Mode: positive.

{"Spectrum": "F1", "PrecursorMz": 842.5091, "PrecursorCharge": "1+", "peak_mz": [162.9565,91.9537,184.0732,86.0967,180.1801,463.1509], "h": [100,99,60,54,31,31], "ann": ["C2H5KO4P+","","","C5H12N+","",""]}
Call: Probably PC 38:7, C46H78NO8P, as [M+K]+. Another ion of the same compound would help confirm this. Estimated probability 0.75. RT = 426 s CE 27.5.

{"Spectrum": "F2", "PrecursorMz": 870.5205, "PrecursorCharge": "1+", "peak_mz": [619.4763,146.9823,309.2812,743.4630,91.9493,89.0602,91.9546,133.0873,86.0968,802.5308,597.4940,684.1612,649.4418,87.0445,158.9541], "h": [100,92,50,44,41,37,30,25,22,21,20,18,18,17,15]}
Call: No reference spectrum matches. No formula scored well. Low-mass fragments fit 133.0873 C6H13O3+, 89.0602 C4H9O2+, 87.0445 C4H7O2+, 86.0968 C5H12N+. Often a marker: 133.0873 (polyethylene glycol unit), 89.0602 (polyethylene glycol unit), 86.0968 (leucine or isoleucine immonium); isomers are possible. RT = 424 s CE 27.5.

{"Spectrum": "F3", "PrecursorMz": 1372.7928, "PrecursorCharge": "1+", "peak_mz": [204.0873,264.2693,186.0767,126.0553,144.0661,520.5106,138.0555,290.0881,168.0662,282.2797,502.5001,252.2686,366.1402,682.5607,96.0448,98.0604,308.0983,197.0452,108.0447,844.6154,127.0397,264.2401,504.5127], "h": [100,71,59,30,22,21,20,15,10,9,6,5,4,3,3,3,3,3,3,2,2,2,2], "ann": ["C8H14NO5+","C18H34N+","C8H12NO4+","C6H8NO2+","C6H10NO3+","","C7H8NO2+","C11H16NO8+","C8H10NO3+","C18H36NO+","C34H64NO+","C17H34N+","C14H24NO10+","","","","","","","","","",""]}
Call: [M+H]+ of C65H117N3O27; a weak lead is CCCCCCCCCCCCCC=CC(O)C(COC1OC(CO)C(OC2OC(CO)C(OC3OC(CO)C(O)C(O)C3NC(C)=O)C(OC3(C(=O)O)CC(O)C(NC(=O)CO)C(C(O)C(O)CO)O3)C2O)C(O)C1O)NC(=O)CCCCCCCCCCCCCCC or something close to it. Likely class: Sphingolipids. Estimated probability 0.52. RT = 423 s CE 27.5.
Candidates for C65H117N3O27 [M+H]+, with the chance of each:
CCCCCCCCCCCCCC=CC(O)C(COC1OC(CO)C(OC2OC(CO)C(OC3OC(CO)C(O)C(O)C3NC(C)=O)C(OC3(C(=O)O)CC(O)C(NC(=O)CO)C(C(O)C(O)CO)O3)C2O)C(O)C1O)NC(=O)CCCCCCCCCCCCCCC, p=0.38
none of these, p=0.62

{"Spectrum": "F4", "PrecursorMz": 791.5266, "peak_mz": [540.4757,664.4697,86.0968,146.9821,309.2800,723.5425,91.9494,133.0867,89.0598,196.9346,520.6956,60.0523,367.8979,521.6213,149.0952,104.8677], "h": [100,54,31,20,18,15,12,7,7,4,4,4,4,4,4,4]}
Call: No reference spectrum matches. No formula scored well. Low-mass fragments fit 133.0867 C6H13O3+, 89.0598 C4H9O2+, 86.0968 C5H12N+. Often a marker: 86.0968 (leucine or isoleucine immonium); isomers are possible. RT = 424 s CE 27.5.

{"Spectrum": "F5", "PrecursorMz": 739.5133, "PrecursorCharge": "1+", "peak_mz": [162.9563,86.0967,91.9495,89.0602,680.4437,133.0861,309.2806,283.2635,184.0750,515.1536,512.3187,520.5800,609.2095,654.8094], "h": [100,52,50,27,23,23,22,21,20,17,16,15,15,14], "ann": ["C2H5KO4P+","C5H12N+","","","C36H68KNO6P+ (C3H9N lost)","","C20H37O2+","C18H35O2+","","","","C36H74N+","",""]}
Call: Probably SM 34:2;O2, C39H77N2O6P, as [M+K]+. Another ion of the same compound would help confirm this. Estimated probability 0.83. RT = 426 s CE 27.5.

{"Spectrum": "F6", "PrecursorMz": 705.5530, "peak_mz": [184.0740,185.0774,86.0967], "h": [100,11,3], "ann": ["C5H15NO4P+","",""]}
Call: Ion C38H78N2O7P+, likely [M+H]+ of C38H77N2O7P; structure open. Estimated probability 0.74. The spectrum may be mixed. RT = 426 s CE 27.5.

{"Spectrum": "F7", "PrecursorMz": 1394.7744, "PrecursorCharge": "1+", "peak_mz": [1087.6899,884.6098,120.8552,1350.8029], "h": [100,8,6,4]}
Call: [M+Na]+ of C65H117N3O27; a weak lead is CCCCCCCCCCCCCC=CC(O)C(COC1OC(CO)C(OC2OC(CO)C(OC3OC(CO)C(O)C(O)C3NC(C)=O)C(OC3(C(=O)O)CC(O)C(NC(=O)CO)C(C(O)C(O)CO)O3)C2O)C(O)C1O)NC(=O)CCCCCCCCCCCCCCC or something close to it. Estimated probability 0.51. RT = 426 s CE 27.5.
Candidates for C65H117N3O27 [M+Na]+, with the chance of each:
CCCCCCCCCCCCCC=CC(O)C(COC1OC(CO)C(OC2OC(CO)C(OC3OC(CO)C(O)C(O)C3NC(C)=O)C(OC3(C(=O)O)CC(O)C(NC(=O)CO)C(C(O)C(O)CO)O3)C2O)C(O)C1O)NC(=O)CCCCCCCCCCCCCCC, p=0.30
none of these, p=0.70

{"Spectrum": "F8", "PrecursorMz": 726.5027, "PrecursorCharge": "1+", "peak_mz": [146.9822,543.4341,86.0966,521.4586,184.0741,91.9508,667.4325,541.4775,542.4827,726.5040,109.1017,83.0858,95.0856,122.9034,124.0618,631.1947], "h": [100,37,31,27,13,9,9,5,5,5,3,3,2,2,2,2], "ann": ["C2H5NaO4P+","","C5H12N+","","","","C35H65NaO8P+ (C3H9N lost)","","","C38H74NNaO8P+ (precursor)","","","","","",""]}
Call: Ion C38H74NNaO8P+, likely [M+Na]+ of C38H74NO8P; structure open. Likely class: Glycerophospholipids. Estimated probability 0.84. RT = 424 s CE 27.5.

{"Spectrum": "F9", "PrecursorMz": 716.4609, "PrecursorCharge": "1+", "peak_mz": [162.9566,184.0749,91.9532,86.0968,91.9480,164.8859,259.0610,90.0408], "h": [100,76,71,61,42,25,24,23], "ann": ["C2H5KO4P+","","","C5H12N+","","","",""]}
Call: Probably PC 28:0, C36H72NO8P, as [M+K]+. Another ion of the same compound would help confirm this. Estimated probability 0.74. RT = 426 s CE 27.5.

{"Spectrum": "F10", "PrecursorMz": 1389.8191, "PrecursorCharge": "1+", "peak_mz": [204.0875,264.2693,186.0770,520.5126,126.0555,290.0883,144.0660,138.0556,168.0665,275.7806,495.2367,568.5455], "h": [100,55,50,21,21,18,17,12,10,7,7,7], "ann": ["C8H14NO5+","C18H34N+","C8H12NO4+","","C6H8NO2+","C11H16NO8+","C6H10NO3+","C7H8NO2+","C8H10NO3+","","",""]}
Call: [M+NH4]+ of C65H117N3O27; a weak lead is CCCCCCCCCCCCCC=CC(O)C(COC1OC(CO)C(OC2OC(CO)C(OC3OC(CO)C(O)C(O)C3NC(C)=O)C(OC3(C(=O)O)CC(O)C(NC(=O)CO)C(C(O)C(O)CO)O3)C2O)C(O)C1O)NC(=O)CCCCCCCCCCCCCCC or something close to it. Estimated probability 0.50. RT = 430 s CE 27.5.
Candidates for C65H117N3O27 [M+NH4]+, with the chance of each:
CCCCCCCCCCCCCC=CC(O)C(COC1OC(CO)C(OC2OC(CO)C(OC3OC(CO)C(O)C(O)C3NC(C)=O)C(OC3(C(=O)O)CC(O)C(NC(=O)CO)C(C(O)C(O)CO)O3)C2O)C(O)C1O)NC(=O)CCCCCCCCCCCCCCC, p=0.17
none of these, p=0.83

{"Spectrum": "F11", "PrecursorMz": 820.5444, "peak_mz": [637.4819,91.9505,184.0742,146.9818,146.9522,78.9448,133.0868,278.3298,156.8950,226.0534], "h": [100,85,61,42,21,20,20,19,18,18], "ann": ["","","","C2H5NaO4P+","","","","","",""]}
Call: Best ion formula, uncertain: C44H80NNaO9P+. Estimated probability 0.51. RT = 424 s CE 27.5.

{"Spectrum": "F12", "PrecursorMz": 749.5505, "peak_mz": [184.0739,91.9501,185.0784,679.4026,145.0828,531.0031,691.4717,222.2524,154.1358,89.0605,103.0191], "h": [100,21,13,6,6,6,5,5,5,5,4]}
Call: Probably PS O-34:1, C40H78NO9P, as [M+H]+. What was isolated is the M+1 isotope of that ion. Estimated probability 0.74. RT = 424 s CE 27.5.

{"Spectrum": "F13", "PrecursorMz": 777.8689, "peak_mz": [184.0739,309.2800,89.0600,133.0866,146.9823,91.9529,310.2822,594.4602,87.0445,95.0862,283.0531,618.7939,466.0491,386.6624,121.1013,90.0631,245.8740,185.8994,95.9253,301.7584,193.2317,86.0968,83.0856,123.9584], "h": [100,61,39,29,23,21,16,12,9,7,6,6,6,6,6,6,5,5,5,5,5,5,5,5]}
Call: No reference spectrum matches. No formula scored well. Low-mass fragments fit 121.1013 C9H13+, 95.0862 C7H11+, 89.0600 C4H9O2+, 87.0445 C4H7O2+. Often a marker: 89.0600 (polyethylene glycol unit); isomers are possible. The spectrum may be mixed. RT = 424 s CE 27.5.

{"Spectrum": "F14", "PrecursorMz": 630.4460, "PrecursorCharge": "1+", "peak_mz": [146.9823,571.3732,425.3999,91.9538,86.0968,91.9475,630.4515,537.4799,364.6644,264.2733,80.0207], "h": [100,49,43,22,14,12,12,8,8,7,6], "ann": ["C2H5NaO4P+","C29H57NaO7P+ (C3H9N lost)","C27H53O3+","","C5H12N+","","C32H66NNaO7P+ (precursor)","","","",""]}
Call: Ion C32H66NNaO7P+, likely [M+Na]+ of C32H66NO7P; structure open. Likely class: Glycerophospholipids. Estimated probability 0.71. RT = 426 s CE 27.5.

{"Spectrum": "F15", "PrecursorMz": 776.5738, "peak_mz": [593.4555,146.9822,184.0738,86.0966,571.4748,285.2429,717.4485,489.2393,65.9393,91.9506,593.5532,95.0860,81.0701,413.2083,71.0859,109.1020,67.0546,185.0771], "h": [100,85,51,42,13,13,12,5,5,4,3,3,3,2,2,2,2,2], "ann": ["C32H66O7P+","","C5H15NO4P+","C5H12N+","","C17H33O3+","","","","","","","","","","","",""]}
Call: Tentatively the lipid PC 34:1;O (C42H82NO9P, [M+H]+). This scan alone may not settle the call. Estimated probability 0.57. The spectrum may be mixed. RT = 430 s CE 27.5.

{"Spectrum": "F16", "PrecursorMz": 775.5701, "peak_mz": [184.0739,91.9543,86.0967,185.0774,91.9478,104.1076], "h": [100,7,5,4,4,3], "ann": ["C5H15NO4P+","","C5H12N+","","",""]}
Call: Ion C45H80N2O6P+, likely [M+H]+ of C45H79N2O6P; structure open. Estimated probability 0.84. RT = 424 s CE 27.5.

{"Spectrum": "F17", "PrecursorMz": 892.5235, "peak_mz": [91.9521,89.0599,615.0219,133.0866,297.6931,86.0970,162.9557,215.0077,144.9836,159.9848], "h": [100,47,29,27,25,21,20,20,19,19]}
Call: Best ion formula, uncertain: C50H80KNO8P+. Another ion of the same compound would help confirm this. RT = 426 s CE 27.5.

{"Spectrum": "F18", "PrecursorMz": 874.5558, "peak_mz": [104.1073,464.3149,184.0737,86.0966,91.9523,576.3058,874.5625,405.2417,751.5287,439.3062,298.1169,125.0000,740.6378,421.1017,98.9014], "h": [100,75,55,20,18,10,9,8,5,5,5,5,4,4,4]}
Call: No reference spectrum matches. No formula scored well. Low-mass fragments fit 104.1073 C5H14NO+, 86.0966 C5H12N+. Often a marker: 104.1073 (choline); isomers are possible. RT = 430 s CE 27.5.

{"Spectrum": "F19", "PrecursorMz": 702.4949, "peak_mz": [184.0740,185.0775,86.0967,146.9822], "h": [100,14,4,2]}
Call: Best ion formula, uncertain: C36H72NNaO8P+. Likely class: Glycerophospholipids. What was isolated is the M+2 isotope of that ion. Estimated probability 0.85. The spectrum may be mixed. RT = 423 s CE 27.5.

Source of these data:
Acquired on: Thermo Q Exactive Orbitrap
Study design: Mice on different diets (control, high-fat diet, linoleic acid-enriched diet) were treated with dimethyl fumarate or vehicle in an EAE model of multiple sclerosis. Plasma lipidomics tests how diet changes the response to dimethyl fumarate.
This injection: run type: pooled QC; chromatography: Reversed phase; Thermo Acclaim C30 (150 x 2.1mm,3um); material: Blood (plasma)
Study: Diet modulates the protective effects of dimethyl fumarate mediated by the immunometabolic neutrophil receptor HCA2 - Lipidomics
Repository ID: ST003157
